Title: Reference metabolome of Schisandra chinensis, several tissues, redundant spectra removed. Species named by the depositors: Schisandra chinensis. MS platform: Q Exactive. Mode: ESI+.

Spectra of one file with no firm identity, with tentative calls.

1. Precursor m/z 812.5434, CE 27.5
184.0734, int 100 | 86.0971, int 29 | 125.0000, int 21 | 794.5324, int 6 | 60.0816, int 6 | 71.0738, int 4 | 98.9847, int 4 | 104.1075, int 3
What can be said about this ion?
C44H79NO10P+; most likely C44H78NO10P as [M+H]+. No structure assigned.
Fragment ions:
- 60.0816 C3H10N+
- 86.0971 C5H12N+
- 125.0000 C2H6O4P+
- 184.0734 C5H15NO4P+
- 794.5324 C44H77NO9P+ loss of H2O

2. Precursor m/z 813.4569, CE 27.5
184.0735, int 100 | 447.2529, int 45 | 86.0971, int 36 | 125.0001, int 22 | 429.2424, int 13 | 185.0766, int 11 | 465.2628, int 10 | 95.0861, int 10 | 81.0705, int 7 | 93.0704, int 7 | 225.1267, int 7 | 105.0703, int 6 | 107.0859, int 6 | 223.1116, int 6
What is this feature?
By mass alone: 107.0859 C8H11+, 105.0703 C8H9+, 95.0861 C7H11+, 93.0704 C7H9+, 86.0971 C5H12N+, 81.0705 C6H9+.

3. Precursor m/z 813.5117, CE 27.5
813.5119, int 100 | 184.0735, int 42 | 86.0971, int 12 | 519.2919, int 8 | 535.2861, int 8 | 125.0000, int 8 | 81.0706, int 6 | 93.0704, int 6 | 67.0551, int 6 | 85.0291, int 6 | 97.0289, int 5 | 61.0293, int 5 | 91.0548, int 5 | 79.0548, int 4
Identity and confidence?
By mass alone: 97.0289 C5H5O2+, 93.0704 C7H9+, 91.0548 C7H7+, 79.0548 C6H7+.

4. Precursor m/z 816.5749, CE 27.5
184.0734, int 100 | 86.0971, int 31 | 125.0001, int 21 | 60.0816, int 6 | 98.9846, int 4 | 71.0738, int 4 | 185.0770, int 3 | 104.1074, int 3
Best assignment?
Tentative composition C44H83NO10P+.
Fragment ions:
- 60.0816 C3H10N+
- 86.0971 C5H12N+
- 98.9846 H4O4P+
- 125.0001 C2H6O4P+
- 184.0734 C5H15NO4P+

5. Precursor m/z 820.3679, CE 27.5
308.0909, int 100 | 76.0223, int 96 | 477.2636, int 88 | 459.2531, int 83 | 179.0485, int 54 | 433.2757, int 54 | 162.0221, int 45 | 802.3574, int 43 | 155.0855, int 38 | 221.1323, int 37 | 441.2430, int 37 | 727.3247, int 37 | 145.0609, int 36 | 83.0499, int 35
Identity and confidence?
Losses from the precursor: H2O to 802.3574. By mass alone: 155.0855 C12H11+, 145.0609 C5H9N2O3+.

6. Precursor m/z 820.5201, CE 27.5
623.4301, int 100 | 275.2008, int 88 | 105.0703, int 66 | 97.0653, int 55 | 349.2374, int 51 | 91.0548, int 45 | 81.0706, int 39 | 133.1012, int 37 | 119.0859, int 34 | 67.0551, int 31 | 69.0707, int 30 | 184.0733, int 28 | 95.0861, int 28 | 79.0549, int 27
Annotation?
C45H74NO12+; most likely C45H70O12 as [M+NH4]+. No structure assigned.
Fragment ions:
- 67.0551 C5H7+
- 69.0707 C5H9+
- 79.0549 C6H7+
- 81.0706 C6H9+
- 91.0548 C7H7+
- 95.0861 C7H11+
- 97.0653 C6H9O+
- 105.0703 C8H9+
- 119.0859 C9H11+
- 133.1012 C10H13+
- 184.0733 C9H12O4+•
- 275.2008 C18H27O2+
- 349.2374 C21H33O4+
- 623.4301 C39H59O6+ loss of C6H15NO6
Chance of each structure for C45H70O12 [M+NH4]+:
- arabidopside B, CCC=CCC1C(=O)C=CC1CCCCCCCC(=O)OCC(COC1OC(CO)C(O)C(O)C1O)OC(=O)CCCCCCCC1C=CC(=O)C1CC=CCC (0.49)
- none of these (0.51)

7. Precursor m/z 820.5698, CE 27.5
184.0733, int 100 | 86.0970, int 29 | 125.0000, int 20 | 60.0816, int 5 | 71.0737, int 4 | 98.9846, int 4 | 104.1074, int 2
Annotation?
Tentative composition C43H83NO11P+.
Fragment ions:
- 60.0816 C3H10N+
- 86.0970 C5H12N+
- 125.0000 C2H6O4P+
- 184.0733 C5H15NO4P+

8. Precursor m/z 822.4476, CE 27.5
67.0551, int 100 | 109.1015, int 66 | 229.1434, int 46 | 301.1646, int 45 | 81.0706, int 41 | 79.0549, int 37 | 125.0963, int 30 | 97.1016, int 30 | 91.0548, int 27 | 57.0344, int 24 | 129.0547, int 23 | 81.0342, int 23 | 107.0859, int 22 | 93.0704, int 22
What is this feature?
By mass alone: 129.0547 C6H9O3+, 125.0963 C8H13O+, 109.1015 C8H13+, 107.0859 C8H11+, 97.1016 C7H13+, 93.0704 C7H9+, 91.0548 C7H7+.

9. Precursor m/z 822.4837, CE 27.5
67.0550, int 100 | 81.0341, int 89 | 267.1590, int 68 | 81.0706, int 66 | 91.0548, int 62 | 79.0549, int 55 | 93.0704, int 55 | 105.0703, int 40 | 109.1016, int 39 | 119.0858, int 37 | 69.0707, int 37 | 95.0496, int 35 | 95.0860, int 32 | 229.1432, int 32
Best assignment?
By mass alone: 119.0858 C9H11+, 109.1016 C8H13+, 105.0703 C8H9+, 95.0860 C7H11+, 95.0496 C6H7O+, 93.0704 C7H9+, 91.0548 C7H7+, 81.0341 C5H5O+.

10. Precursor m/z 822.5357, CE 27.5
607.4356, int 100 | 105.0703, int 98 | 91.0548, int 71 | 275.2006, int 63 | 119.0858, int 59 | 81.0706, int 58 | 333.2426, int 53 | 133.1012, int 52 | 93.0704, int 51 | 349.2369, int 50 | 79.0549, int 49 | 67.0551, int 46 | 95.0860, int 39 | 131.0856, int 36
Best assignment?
By mass alone: 133.1012 C10H13+, 131.0856 C10H11+, 119.0858 C9H11+, 105.0703 C8H9+, 95.0860 C7H11+, 93.0704 C7H9+, 91.0548 C7H7+.

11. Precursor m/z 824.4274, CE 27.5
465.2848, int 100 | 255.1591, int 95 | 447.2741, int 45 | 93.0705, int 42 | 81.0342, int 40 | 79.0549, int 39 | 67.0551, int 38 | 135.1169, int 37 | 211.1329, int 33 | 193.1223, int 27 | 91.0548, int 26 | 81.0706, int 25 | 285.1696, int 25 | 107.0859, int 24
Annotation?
C38H66NO18+; most likely C38H62O18 as [M+NH4]+. No structure assigned.
Fragment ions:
- 67.0551 C5H7+
- 79.0549 C6H7+
- 81.0342 C5H5O+
- 81.0706 C6H9+
- 91.0548 C7H7+
- 93.0705 C7H9+
- 107.0859 C8H11+
- 135.1169 C10H15+
- 193.1223 C12H17O2+
- 211.1329 C12H19O3+
- 255.1591 C14H23O4+
- 285.1696 C15H25O5+
- 447.2741 C26H39O6+
- 465.2848 C26H41O7+

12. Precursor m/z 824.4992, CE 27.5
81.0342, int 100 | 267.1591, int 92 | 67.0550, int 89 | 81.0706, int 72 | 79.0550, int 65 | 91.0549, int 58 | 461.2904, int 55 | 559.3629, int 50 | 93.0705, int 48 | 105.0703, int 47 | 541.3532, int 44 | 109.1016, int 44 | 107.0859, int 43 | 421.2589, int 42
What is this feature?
By mass alone: 109.1016 C8H13+, 107.0859 C8H11+, 105.0703 C8H9+, 93.0705 C7H9+, 91.0549 C7H7+.

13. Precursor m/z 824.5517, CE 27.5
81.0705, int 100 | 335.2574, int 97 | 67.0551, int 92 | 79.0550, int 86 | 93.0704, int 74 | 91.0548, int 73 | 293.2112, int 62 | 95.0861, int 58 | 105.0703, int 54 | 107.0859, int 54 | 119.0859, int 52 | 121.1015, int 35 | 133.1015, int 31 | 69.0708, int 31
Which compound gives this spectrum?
By mass alone: 133.1015 C10H13+, 121.1015 C9H13+, 119.0859 C9H11+, 107.0859 C8H11+, 105.0703 C8H9+, 95.0861 C7H11+, 93.0704 C7H9+, 91.0548 C7H7+.

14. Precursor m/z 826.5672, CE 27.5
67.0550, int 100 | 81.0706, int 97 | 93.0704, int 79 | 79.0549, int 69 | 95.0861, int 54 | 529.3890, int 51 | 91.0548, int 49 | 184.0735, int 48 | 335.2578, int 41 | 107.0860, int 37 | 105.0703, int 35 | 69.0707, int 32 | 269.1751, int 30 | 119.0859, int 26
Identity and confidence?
By mass alone: 119.0859 C9H11+, 107.0860 C8H11+, 105.0703 C8H9+, 95.0861 C7H11+, 93.0704 C7H9+, 91.0548 C7H7+.

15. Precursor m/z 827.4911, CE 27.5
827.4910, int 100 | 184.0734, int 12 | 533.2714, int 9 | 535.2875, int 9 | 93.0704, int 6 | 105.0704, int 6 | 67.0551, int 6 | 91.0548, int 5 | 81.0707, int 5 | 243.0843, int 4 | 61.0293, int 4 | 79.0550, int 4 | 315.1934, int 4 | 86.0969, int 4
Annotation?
By mass alone: 105.0704 C8H9+, 93.0704 C7H9+, 91.0548 C7H7+, 86.0969 C5H12N+.

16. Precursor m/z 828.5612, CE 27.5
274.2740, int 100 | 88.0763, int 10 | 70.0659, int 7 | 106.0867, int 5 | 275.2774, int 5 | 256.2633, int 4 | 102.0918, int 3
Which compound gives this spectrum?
By mass alone: 106.0867 C4H12NO2+, 88.0763 C4H10NO+.

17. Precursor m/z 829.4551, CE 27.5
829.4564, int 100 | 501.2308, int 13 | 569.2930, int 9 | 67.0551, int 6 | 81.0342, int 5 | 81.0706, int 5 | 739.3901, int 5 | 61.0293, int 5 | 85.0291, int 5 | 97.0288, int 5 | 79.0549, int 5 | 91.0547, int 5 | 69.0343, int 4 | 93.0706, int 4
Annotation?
By mass alone: 97.0288 C5H5O2+, 93.0706 C7H9+, 91.0547 C7H7+, 85.0291 C4H5O2+.

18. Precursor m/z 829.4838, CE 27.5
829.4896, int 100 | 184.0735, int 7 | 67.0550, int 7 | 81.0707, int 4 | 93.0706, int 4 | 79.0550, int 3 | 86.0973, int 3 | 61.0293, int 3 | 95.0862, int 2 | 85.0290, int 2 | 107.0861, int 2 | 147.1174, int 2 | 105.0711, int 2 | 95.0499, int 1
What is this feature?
By mass alone: 147.1174 C11H15+, 107.0861 C8H11+, 95.0862 C7H11+, 93.0706 C7H9+, 85.0290 C4H5O2+.

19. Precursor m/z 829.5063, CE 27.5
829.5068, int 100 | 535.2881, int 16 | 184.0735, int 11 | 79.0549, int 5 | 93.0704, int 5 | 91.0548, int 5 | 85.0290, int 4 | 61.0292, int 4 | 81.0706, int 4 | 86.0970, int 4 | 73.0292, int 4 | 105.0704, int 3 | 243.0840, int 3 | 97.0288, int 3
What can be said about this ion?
By mass alone: 105.0704 C8H9+, 97.0288 C5H5O2+, 93.0704 C7H9+, 91.0548 C7H7+, 86.0970 C5H12N+, 85.0290 C4H5O2+.

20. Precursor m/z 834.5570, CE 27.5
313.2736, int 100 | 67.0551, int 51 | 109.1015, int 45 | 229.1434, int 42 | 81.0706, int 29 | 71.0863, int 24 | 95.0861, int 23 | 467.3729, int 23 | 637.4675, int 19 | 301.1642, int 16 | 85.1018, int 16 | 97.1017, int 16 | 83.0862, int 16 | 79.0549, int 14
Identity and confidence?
By mass alone: 109.1015 C8H13+, 97.1017 C7H13+, 95.0861 C7H11+, 85.1018 C6H13+, 83.0862 C6H11+.

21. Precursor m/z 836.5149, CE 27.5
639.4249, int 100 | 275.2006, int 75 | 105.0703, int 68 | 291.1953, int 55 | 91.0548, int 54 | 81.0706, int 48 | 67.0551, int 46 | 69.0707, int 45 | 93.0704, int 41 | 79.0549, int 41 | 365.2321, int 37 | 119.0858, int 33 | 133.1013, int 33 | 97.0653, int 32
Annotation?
C45H74NO13+; most likely C45H70O13 as [M+NH4]+. No structure assigned.
Fragment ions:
- 67.0551 C5H7+
- 69.0707 C5H9+
- 79.0549 C6H7+
- 81.0706 C6H9+
- 91.0548 C7H7+
- 93.0704 C7H9+
- 97.0653 C6H9O+
- 105.0703 C8H9+
- 119.0858 C9H11+
- 133.1013 C10H13+
- 275.2006 C18H27O2+
- 291.1953 C18H27O3+
- 365.2321 C21H33O5+
- 639.4249 C39H59O7+ loss of C6H15NO6

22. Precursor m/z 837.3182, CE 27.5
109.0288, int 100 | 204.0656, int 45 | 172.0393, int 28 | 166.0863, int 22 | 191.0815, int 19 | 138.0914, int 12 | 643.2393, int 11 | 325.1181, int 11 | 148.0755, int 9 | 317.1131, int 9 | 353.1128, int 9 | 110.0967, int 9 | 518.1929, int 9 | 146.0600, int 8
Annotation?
By mass alone: 148.0755 C9H10NO+, 138.0914 C8H12NO+, 110.0967 C7H12N+, 109.0288 C6H5O2+.

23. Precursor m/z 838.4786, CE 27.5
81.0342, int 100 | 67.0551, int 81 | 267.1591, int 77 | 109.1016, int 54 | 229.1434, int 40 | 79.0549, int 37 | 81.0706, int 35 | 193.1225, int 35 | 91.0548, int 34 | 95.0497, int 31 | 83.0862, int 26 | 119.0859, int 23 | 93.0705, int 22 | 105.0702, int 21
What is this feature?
By mass alone: 119.0859 C9H11+, 109.1016 C8H13+, 105.0702 C8H9+, 95.0497 C6H7O+, 93.0705 C7H9+, 91.0548 C7H7+.

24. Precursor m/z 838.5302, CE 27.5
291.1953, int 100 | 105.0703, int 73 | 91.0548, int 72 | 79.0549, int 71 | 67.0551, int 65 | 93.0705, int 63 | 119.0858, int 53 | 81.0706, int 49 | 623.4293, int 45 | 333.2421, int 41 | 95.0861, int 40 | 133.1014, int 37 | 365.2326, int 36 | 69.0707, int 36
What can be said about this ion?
Tentative composition C45H76NO13+.
Fragment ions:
- 67.0551 C5H7+
- 69.0707 C5H9+
- 79.0549 C6H7+
- 81.0706 C6H9+
- 91.0548 C7H7+
- 93.0705 C7H9+
- 95.0861 C7H11+
- 105.0703 C8H9+
- 119.0858 C9H11+
- 133.1014 C10H13+
- 291.1953 C18H27O3+
- 333.2421 C21H33O3+
- 365.2326 C21H33O5+

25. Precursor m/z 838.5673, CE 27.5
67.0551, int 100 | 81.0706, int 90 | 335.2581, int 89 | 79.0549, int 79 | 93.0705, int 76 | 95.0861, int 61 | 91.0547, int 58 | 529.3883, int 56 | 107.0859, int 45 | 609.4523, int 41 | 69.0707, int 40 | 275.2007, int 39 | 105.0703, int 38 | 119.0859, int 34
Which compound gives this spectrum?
By mass alone: 119.0859 C9H11+, 107.0859 C8H11+, 105.0703 C8H9+, 95.0861 C7H11+, 93.0705 C7H9+, 91.0547 C7H7+.

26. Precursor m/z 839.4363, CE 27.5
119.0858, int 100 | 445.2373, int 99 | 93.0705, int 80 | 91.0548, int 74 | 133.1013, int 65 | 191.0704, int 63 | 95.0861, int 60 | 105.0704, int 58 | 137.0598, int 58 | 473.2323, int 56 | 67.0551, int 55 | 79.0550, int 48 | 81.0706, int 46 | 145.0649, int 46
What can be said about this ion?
By mass alone: 133.1013 C10H13+, 119.0858 C9H11+, 105.0704 C8H9+, 95.0861 C7H11+, 93.0705 C7H9+, 91.0548 C7H7+.

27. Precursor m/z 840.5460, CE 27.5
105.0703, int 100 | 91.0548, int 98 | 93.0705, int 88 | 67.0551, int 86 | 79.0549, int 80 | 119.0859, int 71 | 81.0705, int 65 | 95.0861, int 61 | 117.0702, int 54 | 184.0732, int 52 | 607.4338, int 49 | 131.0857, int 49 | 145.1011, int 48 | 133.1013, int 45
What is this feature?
By mass alone: 145.1011 C11H13+, 133.1013 C10H13+, 131.0857 C10H11+, 119.0859 C9H11+, 117.0702 C9H9+, 105.0703 C8H9+, 95.0861 C7H11+, 93.0705 C7H9+, 91.0548 C7H7+, 81.0705 C6H9+.

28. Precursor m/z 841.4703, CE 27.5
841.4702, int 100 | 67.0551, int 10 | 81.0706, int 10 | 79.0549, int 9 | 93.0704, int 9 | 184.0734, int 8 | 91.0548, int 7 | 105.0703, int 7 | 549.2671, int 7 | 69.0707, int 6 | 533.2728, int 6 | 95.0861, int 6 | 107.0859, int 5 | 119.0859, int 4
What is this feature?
By mass alone: 119.0859 C9H11+, 107.0859 C8H11+, 105.0703 C8H9+, 95.0861 C7H11+, 93.0704 C7H9+, 91.0548 C7H7+.

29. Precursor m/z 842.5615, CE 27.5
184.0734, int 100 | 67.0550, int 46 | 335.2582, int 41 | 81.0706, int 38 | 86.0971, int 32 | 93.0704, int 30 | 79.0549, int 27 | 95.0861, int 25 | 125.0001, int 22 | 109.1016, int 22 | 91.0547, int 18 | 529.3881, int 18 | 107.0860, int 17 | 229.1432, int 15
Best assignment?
By mass alone: 109.1016 C8H13+, 107.0860 C8H11+, 95.0861 C7H11+, 93.0704 C7H9+, 91.0547 C7H7+, 86.0971 C5H12N+.
